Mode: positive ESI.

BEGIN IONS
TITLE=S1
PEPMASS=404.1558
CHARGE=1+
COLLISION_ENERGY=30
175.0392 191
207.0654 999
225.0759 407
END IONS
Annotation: [M+NH4]+ of C17H22O10; a weak lead is Sinapic acid O-glucoside, COc1cc(C=CC(=O)O)cc(OC)c1OC1OC(CO)C(O)C(O)C1O or something close to it. (p = 0.52). It comes off at 7.3 min.
Candidates for C17H22O10 [M+NH4]+, with the chance of each: 0.26 Sinapic acid O-glucoside, COc1cc(C=CC(=O)O)cc(OC)c1OC1OC(CO)C(O)C(O)C1O; 0.26 Sinapoylhexoside, COc1cc(C=CC(=O)OC2OC(CO)C(O)C(O)C2O)cc(OC)c1O; 0.48 other
Peaks: 175.0392 C10H7O3+; 207.0654 C11H11O4+; 225.0759 C11H13O5+

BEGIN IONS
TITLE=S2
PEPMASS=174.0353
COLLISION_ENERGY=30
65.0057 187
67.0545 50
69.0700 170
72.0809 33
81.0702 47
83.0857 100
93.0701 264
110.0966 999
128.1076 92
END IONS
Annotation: The ion is C5H13KNOS+. This ion alone may not settle the call. It comes off at 7.3 min.

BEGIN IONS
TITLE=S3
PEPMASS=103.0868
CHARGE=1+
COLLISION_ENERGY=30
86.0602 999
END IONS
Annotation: Likely Gabamide, NCCCC(N)=O (C4H10N2O, [M+H]+). (p = 0.79). It comes off at 7.3 min.
Candidates for C4H10N2O [M+H]+, with the chance of each: 0.79 Gabamide, NCCCC(N)=O; 0.21 other
Peaks: 86.0602 C4H8NO+ (NH3 lost)

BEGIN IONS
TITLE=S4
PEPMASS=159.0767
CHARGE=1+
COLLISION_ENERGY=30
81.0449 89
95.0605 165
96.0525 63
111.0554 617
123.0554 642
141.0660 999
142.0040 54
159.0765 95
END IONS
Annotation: Likely 1-(1H-imidazol-4-yl)propane-1,2,3-triol, OCC(O)C(O)c1c[nH]cn1 (C6H10N2O3, [M+H]+). Class: Azoles. (p = 0.75). It comes off at 7.4 min.
Candidates for C6H10N2O3 [M+H]+, with the chance of each: 0.75 1-(1H-imidazol-4-yl)propane-1,2,3-triol, OCC(O)C(O)c1c[nH]cn1; 0.25 other
Peaks: 81.0449 C4H5N2+ (C2H6O3 lost); 95.0605 C5H7N2+ (CH2O2 + H2O lost); 111.0554 C5H7N2O+ (CH4O2 lost); 123.0554 C6H7N2O+ (2 H2O lost); 141.0660 C6H9N2O2+ (H2O lost); 159.0765 precursor

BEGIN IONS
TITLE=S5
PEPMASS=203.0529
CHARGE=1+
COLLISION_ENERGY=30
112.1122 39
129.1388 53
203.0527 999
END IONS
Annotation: Ion formula probably C6H12NaO6+. A better scan would help confirm this. It comes off at 7.4 min.

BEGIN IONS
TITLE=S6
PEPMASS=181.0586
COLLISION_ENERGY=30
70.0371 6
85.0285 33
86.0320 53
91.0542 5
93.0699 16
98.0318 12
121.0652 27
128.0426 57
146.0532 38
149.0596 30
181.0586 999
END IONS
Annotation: The ion is C6H10N2NaO3+. This ion alone may not settle the call. It comes off at 7.4 min.

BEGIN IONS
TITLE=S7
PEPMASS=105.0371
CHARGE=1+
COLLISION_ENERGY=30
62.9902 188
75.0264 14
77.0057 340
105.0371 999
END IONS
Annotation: Ion C4H9OS+, likely [M+H]+ of C4H8OS; structure open. (p = 0.89). It comes off at 7.4 min.
Candidates for C4H8OS [M+H]+, with the chance of each: 0.38 tetrahydrothiophene 1-oxide, O=S1CCCC1; 0.62 other
Peaks: 62.9902 CH3OS+ (C3H6 lost); 75.0264 C3H7S+ (CH2O lost); 77.0057 C2H5OS+ (C2H4 lost); 105.0371 precursor

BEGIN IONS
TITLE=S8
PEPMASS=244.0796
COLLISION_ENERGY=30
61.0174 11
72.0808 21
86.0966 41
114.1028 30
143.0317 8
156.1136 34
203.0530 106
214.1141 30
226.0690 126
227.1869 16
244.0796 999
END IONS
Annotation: Ion C8H15NNaO6+, likely [M+Na]+ of C8H15NO6; structure open. (p = 0.74). It comes off at 7.4 min.
Candidates for C8H15NO6 [M+Na]+, with the chance of each: 0.18 N-acetylglucosamine, CC(=O)NC1C(O)OC(CO)C(O)C1O; 0.82 other
Peaks: 72.0808 C4H10N+; 86.0966 C5H12N+; 143.0317 C4H8NaO4+; 203.0530 C6H12NaO6+ (C2H3N lost); 226.0690 C8H13NNaO5+ (H2O lost); 244.0796 precursor

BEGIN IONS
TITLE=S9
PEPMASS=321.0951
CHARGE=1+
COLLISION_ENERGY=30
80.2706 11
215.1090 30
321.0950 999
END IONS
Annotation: Ion formula probably C11H22KO8+. This ion alone may not settle the call. It comes off at 7.4 min.

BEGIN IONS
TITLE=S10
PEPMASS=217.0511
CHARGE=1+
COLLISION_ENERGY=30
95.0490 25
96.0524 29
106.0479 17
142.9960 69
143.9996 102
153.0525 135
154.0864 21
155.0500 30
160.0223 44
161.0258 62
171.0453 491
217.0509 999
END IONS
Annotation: Losses from the precursor: CH2O2 to 171.0453. By mass alone: 95.0490 C6H7O+. It comes off at 7.4 min.

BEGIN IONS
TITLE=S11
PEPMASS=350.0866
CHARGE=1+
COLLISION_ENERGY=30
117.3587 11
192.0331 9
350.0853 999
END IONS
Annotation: The ion is C12H17KN5O5+. This ion alone may not settle the call. It comes off at 7.4 min.

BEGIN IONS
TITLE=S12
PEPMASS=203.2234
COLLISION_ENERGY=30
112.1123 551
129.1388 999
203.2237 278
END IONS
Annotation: Likely Spermine, NCCCNCCCCNCCCN (C10H26N4, [M+H]+). (p = 0.80) The spectrum may be mixed. It comes off at 7.4 min.
Candidates for C10H26N4 [M+H]+, with the chance of each: 0.80 Spermine, NCCCNCCCCNCCCN; 0.20 other
Peaks: 129.1388 C7H17N2+ (C3H10N2 lost); 203.2237 precursor

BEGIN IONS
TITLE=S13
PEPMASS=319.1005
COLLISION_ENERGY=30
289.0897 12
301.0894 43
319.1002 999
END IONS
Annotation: Ion formula probably C11H20NaO9+. (p = 0.65). It comes off at 7.5 min.
Peaks: 289.0897 C10H18NaO8+ (CH2O lost); 301.0894 C11H18NaO8+ (H2O lost); 319.1002 precursor

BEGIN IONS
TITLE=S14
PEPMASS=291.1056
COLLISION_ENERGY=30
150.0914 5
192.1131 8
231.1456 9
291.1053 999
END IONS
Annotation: The ion is C10H20NaO8+. This ion alone may not settle the call. It comes off at 7.5 min.

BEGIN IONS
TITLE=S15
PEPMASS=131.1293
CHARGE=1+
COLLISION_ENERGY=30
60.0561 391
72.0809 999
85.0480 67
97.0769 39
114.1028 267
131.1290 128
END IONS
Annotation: [M+H]+ of C5H14N4; probably Agmatine, N=C(N)NCCCCN or a near isomer. (p = 0.81). It comes off at 7.5 min.
Candidates for C5H14N4 [M+H]+, with the chance of each: 0.45 Agmatine, N=C(N)NCCCCN; 0.55 other
Peaks: 72.0809 C4H10N+ (CH5N3 lost); 114.1028 C5H12N3+ (NH3 lost); 131.1290 precursor

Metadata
Source: Arabidopsis thaliana
Mass spectrometer: Thermo Q Exactive HF hybrid Orbitrap
Method: HILIC amide, positive mode
Material: plant tissue
Project: Arabidopsis Nit1 knockout metabolomics
